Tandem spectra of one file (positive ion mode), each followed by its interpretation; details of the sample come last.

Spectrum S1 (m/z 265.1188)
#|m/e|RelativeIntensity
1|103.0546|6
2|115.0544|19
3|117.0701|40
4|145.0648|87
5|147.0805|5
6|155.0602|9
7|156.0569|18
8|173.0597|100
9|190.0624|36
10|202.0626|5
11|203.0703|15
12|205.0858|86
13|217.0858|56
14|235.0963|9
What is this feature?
Peaks explained: 205.0858 C12H13O3+, 173.0597 C11H9O2+, 145.0648 C10H9O+. Likely formula C13H16N2O4 ([M+H]+, ion C13H17N2O4+). RT = 3.4 min

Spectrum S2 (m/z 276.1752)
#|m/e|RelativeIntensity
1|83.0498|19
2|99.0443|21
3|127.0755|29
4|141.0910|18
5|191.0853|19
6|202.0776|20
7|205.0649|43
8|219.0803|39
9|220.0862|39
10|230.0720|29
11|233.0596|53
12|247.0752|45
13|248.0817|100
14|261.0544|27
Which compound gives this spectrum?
By mass alone: 83.0498 C5H7O+. RT = 3.4 min

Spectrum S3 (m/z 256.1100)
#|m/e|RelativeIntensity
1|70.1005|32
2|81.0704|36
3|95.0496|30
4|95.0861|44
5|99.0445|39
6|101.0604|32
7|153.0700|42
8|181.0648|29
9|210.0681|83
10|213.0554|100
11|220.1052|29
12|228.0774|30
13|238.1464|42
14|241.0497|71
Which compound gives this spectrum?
Mass differences fit C2H4 to 228.0774, C2H6O to 210.0681. Likely formula C13H18ClNO2 ([M+H]+, ion C13H19ClNO2+). This scan alone may not settle the call. RT = 3.4 min.
Chance of each structure for C13H18ClNO2 [M+H]+: hydroxybupropion, CC(NC(C)(C)CO)C(=O)c1cccc(Cl)c1, p=0.10; Radafaxine, CC1NC(C)(C)COC1(O)c1cccc(Cl)c1, p=0.09; other, p=0.81

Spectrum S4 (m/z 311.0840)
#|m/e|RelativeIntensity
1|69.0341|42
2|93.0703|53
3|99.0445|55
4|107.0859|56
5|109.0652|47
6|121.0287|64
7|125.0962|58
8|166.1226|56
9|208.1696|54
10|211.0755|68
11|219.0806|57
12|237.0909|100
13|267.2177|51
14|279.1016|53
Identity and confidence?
By mass alone: 107.0859 C8H11+, 93.0703 C7H9+, 69.0341 C4H5O+. Candidate ion formulas, none certain: C18H16O3P+ (85% of fragment height); C19H16ClO2+ (80% of fragment height). RT = 3.4 min

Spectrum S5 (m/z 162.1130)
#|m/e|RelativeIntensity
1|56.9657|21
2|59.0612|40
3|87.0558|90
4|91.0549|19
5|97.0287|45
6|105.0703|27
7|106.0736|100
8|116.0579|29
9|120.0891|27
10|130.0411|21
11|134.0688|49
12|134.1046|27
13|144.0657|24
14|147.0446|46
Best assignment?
Tentative composition C7H16NO3+. Much of the strong signal is not assigned to this ion. RT = 3.4 min

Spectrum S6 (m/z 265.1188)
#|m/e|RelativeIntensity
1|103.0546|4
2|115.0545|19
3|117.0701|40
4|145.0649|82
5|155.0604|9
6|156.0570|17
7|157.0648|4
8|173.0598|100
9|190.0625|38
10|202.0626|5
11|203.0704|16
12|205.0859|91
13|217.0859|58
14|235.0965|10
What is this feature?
Fragments: 205.0859 C12H13O3+, 173.0598 C11H9O2+. Likely formula C13H16N2O4 ([M+H]+, ion C13H17N2O4+). RT = 3.4 min

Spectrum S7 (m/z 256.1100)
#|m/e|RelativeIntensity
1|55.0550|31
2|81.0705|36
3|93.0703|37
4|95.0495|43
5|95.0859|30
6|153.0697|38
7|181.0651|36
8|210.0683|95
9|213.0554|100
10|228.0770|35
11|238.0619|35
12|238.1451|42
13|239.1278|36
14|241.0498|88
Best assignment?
Mass differences fit C2H6O to 210.0683. Tentative composition C13H19ClNO2+. This scan alone may not settle the call. RT = 3.4 min.
Chance of each structure for C13H18ClNO2 [M+H]+: hydroxybupropion, CC(NC(C)(C)CO)C(=O)c1cccc(Cl)c1, p=0.09; Radafaxine, CC1NC(C)(C)COC1(O)c1cccc(Cl)c1, p=0.08; other, p=0.83

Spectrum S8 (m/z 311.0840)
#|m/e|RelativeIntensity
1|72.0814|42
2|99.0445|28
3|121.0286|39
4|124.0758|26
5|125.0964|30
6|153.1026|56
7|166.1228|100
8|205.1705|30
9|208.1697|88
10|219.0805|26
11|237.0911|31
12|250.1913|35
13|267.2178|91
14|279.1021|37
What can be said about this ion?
By mass alone: 72.0814 C4H10N+. RT = 3.4 min

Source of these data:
Source given for the study: chemicals
Acquired on: Q Exactive Plus
Run details: material: carnitine; setting: Floor surface; dose: 0.1 uM; time: 45 min
Study: Swabbing Project Massive Documents data
Repository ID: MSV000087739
